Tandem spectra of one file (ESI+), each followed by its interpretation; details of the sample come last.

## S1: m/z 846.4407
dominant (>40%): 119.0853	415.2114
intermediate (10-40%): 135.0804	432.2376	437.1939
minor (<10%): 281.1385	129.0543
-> Low-mass fragments fit 135.0804 C9H11O+, 119.0853 C9H11+. Retention 671 s.

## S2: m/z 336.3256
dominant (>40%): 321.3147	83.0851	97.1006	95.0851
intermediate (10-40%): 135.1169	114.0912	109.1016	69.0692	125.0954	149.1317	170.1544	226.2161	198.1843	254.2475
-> Ion formula probably C22H42NO+. Retention 1213 s.
Peaks:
- 69.0692 = C5H9+
- 83.0851 = C6H11+
- 95.0851 = C7H11+
- 97.1006 = C7H13+
- 109.1016 = C8H13+
- 114.0912 = C6H12NO+
- 125.0954 = C8H13O+
- 135.1169 = C10H15+
- 149.1317 = C11H17+ (loss of C11H25NO)
- 170.1544 = C10H20NO+ (loss of C12H22)
- 198.1843 = C12H24NO+ (loss of C10H18)
- 226.2161 = C14H28NO+ (loss of C8H14)
- 254.2475 = C16H32NO+ (loss of C6H10)

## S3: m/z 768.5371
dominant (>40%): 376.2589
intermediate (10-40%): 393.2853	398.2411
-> [2M+NH4]+ of C21H33N3O3; best candidate, uncertain: CC(C)(C)C(=O)Nc1cc(NC(=O)C(C)(C)C)cc(NC(=O)C(C)(C)C)c1. Another ion of the same compound would help confirm this. Retention 631 s.
Peaks:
- 376.2589 = C21H34N3O3+
- 393.2853 = C21H37N4O3+

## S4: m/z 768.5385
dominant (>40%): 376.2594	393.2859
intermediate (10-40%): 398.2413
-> [2M+NH4]+ of C21H33N3O3; best candidate, uncertain: CC(C)(C)C(=O)Nc1cc(NC(=O)C(C)(C)C)cc(NC(=O)C(C)(C)C)c1. Another ion of the same compound would help confirm this. Retention 629 s.
Peaks:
- 376.2594 = C21H34N3O3+
- 393.2859 = C21H37N4O3+

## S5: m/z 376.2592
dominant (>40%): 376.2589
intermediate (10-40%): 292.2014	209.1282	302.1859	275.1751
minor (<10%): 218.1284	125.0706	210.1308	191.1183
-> [M+H]+ of C21H33N3O3; best candidate, uncertain: CC(C)(C)C(=O)Nc1cc(NC(=O)C(C)(C)C)cc(NC(=O)C(C)(C)C)c1. Retention 630 s.
Chance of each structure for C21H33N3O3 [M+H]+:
- CC(C)(C)C(=O)Nc1cc(NC(=O)C(C)(C)C)cc(NC(=O)C(C)(C)C)c1: 0.69
- not listed: 0.31
Peaks:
- 125.0706 = C6H9N2O+
- 191.1183 = C11H15N2O+ (loss of C10H19NO2)
- 209.1282 = C11H17N2O2+ (loss of C10H17NO)
- 218.1284 = C12H16N3O+ (loss of C9H18O2)
- 275.1751 = C16H23N2O2+ (loss of C5H11NO)
- 292.2014 = C16H26N3O2+ (loss of C5H8O)
- 302.1859 = C17H24N3O2+ (loss of C4H10O)
- 376.2589 = precursor

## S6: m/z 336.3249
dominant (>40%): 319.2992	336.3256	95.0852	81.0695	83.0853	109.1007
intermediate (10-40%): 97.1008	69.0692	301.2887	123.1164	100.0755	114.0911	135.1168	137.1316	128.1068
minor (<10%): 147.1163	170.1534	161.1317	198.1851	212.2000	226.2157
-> Likely formula C22H41NO ([M+H]+, ion C22H42NO+). Retention 1068 s.
Peaks:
- 69.0692 = C5H9+
- 81.0695 = C6H9+
- 83.0853 = C6H11+
- 95.0852 = C7H11+
- 97.1008 = C7H13+
- 100.0755 = C5H10NO+
- 109.1007 = C8H13+
- 114.0911 = C6H12NO+
- 123.1164 = C9H15+
- 128.1068 = C7H14NO+
- 135.1168 = C10H15+
- 137.1316 = C10H17+ (loss of C12H25NO)
- 147.1163 = C11H15+ (loss of C11H27NO)
- 161.1317 = C12H17+ (loss of C10H25NO)
- 170.1534 = C10H20NO+ (loss of C12H22)
- 198.1851 = C12H24NO+ (loss of C10H18)
- 212.2000 = C13H26NO+ (loss of C9H16)
- 226.2157 = C14H28NO+ (loss of C8H14)
- 301.2887 = C22H37+ (loss of H2O + NH3)
- 319.2992 = C22H39O+ (loss of NH3)
- 336.3256 = precursor

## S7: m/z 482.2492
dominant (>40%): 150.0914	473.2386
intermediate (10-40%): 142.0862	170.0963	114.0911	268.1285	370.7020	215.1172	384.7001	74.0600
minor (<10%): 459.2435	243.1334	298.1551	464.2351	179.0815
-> Low-mass fragments fit 170.0963 C12H12N+, 150.0914 C9H12NO+, 142.0862 C7H12NO2+, 114.0911 C6H12NO+, 74.0600 C3H8NO+. Retention 521 s.

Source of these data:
Instrument: impact II
Preparation in this study: Organic extracts (MeOH; BuOH and EtOAc fractions of Dichothrix) analyzed by LC-MS/MS on a Bruker impact II.
Dose: 10 uM
Run type: standard
Dataset: Sea Urchin Feeding studies
Accession: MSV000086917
